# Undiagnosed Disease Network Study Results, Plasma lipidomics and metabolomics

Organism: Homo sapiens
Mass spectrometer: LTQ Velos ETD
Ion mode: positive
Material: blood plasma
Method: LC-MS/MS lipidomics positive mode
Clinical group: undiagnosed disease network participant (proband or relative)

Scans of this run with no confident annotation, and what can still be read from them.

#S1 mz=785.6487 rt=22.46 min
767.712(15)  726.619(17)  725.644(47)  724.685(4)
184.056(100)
Ion formula probably C45H90N2O6P+. Much of the strong signal is not assigned to this ion.

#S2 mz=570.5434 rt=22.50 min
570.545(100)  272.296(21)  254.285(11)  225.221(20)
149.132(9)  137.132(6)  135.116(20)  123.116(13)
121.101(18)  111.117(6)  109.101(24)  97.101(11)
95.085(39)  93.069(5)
Ion formula probably C35H72NO4+. This scan alone may not settle the call.

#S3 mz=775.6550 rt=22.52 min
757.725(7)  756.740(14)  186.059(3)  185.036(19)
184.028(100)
A weak lead: PE-Cer 42:1;O2, C44H89N2O6P, [M+H]+. What was isolated is the M+2 isotope of that ion.

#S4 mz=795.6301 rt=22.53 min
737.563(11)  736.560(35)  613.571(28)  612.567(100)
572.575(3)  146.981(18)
C44H89N2NaO6P+; most likely C44H89N2O6P as [M+Na]+. No structure assigned. Likely class: Sphingolipids.

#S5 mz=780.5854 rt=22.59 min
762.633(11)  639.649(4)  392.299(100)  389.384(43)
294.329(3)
Ion formula probably C45H83NO7P+.

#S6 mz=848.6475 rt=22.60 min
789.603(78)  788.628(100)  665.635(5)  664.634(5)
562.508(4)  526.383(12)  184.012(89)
C50H91NO7P+; most likely C50H90NO7P as [M+H]+. No structure assigned. This scan alone may not settle the call.

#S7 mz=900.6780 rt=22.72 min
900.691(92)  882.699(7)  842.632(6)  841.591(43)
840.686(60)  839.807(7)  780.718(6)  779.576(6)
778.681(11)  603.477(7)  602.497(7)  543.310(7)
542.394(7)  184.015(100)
Ion formula probably C54H95NO7P+. This scan alone may not settle the call.

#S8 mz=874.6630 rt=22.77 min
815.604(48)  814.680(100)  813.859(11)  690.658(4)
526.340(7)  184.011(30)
C52H93NO7P+; most likely C52H92NO7P as [M+H]+. No structure assigned. This scan alone may not settle the call.

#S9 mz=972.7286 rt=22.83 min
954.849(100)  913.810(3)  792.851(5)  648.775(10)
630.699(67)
Composition C54H102NO13+; not identified further. This scan alone may not settle the call. Much of the strong signal is not assigned to this ion.

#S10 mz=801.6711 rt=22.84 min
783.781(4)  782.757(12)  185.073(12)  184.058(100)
Ion formula probably C46H92N2O6P+. What was isolated is the M+2 isotope of that ion.

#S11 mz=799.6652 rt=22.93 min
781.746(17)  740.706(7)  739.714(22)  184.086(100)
C46H92N2O6P+; most likely C46H91N2O6P as [M+H]+. No structure assigned. This scan alone may not settle the call.

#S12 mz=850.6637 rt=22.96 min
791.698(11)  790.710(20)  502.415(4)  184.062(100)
Ion formula probably C50H93NO7P+. This scan alone may not settle the call. Much of the strong signal is not assigned to this ion.

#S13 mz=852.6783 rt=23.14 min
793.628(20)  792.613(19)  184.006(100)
Ion formula probably C50H95NO7P+. This scan alone may not settle the call.

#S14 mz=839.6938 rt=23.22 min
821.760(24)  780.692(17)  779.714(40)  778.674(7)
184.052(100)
Likely the lipid SM 44:3;O2 (C49H95N2O6P, [M+H]+). This scan alone may not settle the call.

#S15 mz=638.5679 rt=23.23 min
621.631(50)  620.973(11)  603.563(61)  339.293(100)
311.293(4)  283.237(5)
Ion formula probably C39H76NO5+.

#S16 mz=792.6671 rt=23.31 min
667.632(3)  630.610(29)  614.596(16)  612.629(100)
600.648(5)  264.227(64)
Likely the lipid HexCer 42:2;O2 (C48H91NO8, [M+H-H2O]+). This scan alone may not settle the call.

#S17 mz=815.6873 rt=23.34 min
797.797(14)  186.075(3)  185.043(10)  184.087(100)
A weak lead: SM 42:2;O2, C47H93N2O6P, [M+H]+. What was isolated is the M+2 isotope of that ion.

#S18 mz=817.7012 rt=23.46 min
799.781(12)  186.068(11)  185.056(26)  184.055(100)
Ion formula probably C47H96N2O6P+. What was isolated is the M+2 isotope of that ion.

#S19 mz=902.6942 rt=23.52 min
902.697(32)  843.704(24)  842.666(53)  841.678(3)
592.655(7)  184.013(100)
Ion formula probably C54H97NO7P+. This scan alone may not settle the call.

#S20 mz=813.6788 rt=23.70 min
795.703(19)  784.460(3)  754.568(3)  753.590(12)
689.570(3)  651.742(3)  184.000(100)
C47H94N2O6P+; most likely C47H93N2O6P as [M+H]+. No structure assigned. This scan alone may not settle the call.

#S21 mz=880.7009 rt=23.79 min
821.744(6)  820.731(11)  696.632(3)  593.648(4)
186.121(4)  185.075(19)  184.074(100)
A weak lead: PC O-44:5, C52H96NO7P, [M+H]+. What was isolated is the M+2 isotope of that ion.

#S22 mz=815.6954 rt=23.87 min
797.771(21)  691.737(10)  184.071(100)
Composition C47H96N2O6P+; not identified further.

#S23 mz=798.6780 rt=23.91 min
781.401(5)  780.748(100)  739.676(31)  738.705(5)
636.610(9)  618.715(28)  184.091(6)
Composition C47H92NO8+; not identified further. This scan alone may not settle the call. Much of the strong signal is not assigned to this ion.

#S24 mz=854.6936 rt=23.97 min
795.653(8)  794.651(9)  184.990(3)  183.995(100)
C50H97NO7P+; most likely C50H96NO7P as [M+H]+. No structure assigned. This scan alone may not settle the call.

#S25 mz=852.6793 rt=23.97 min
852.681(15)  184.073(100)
C50H95NO7P+; most likely C50H94NO7P as [M+H]+. No structure assigned. Likely class: Glycerophospholipids.

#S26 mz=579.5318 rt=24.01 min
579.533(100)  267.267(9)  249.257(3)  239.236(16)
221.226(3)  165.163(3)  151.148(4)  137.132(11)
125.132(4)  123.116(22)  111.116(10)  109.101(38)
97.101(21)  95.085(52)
Ion formula probably C37H71O4+.

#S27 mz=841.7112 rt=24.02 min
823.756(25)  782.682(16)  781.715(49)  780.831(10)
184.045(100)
Ion formula probably C49H98N2O6P+. This scan alone may not settle the call.

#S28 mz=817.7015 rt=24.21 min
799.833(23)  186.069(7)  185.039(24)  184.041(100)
Ion formula probably C47H96N2O6P+. What was isolated is the M+2 isotope of that ion.

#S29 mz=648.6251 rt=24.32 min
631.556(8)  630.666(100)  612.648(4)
Composition C42H82NO3+; not identified further. This scan alone may not settle the call. Much of the strong signal is not assigned to this ion.
